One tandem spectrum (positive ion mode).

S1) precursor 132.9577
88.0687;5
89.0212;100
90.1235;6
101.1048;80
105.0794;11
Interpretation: Likely inorganic or metal-containing ion. This scan alone may not settle the call. RT 820 s.

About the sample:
Acquired on: LTQ Orbitrap Velos (Thermo Scientific)
Study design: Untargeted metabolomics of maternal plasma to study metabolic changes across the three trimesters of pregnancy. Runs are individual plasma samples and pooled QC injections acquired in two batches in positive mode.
Run type: pooled QC
Data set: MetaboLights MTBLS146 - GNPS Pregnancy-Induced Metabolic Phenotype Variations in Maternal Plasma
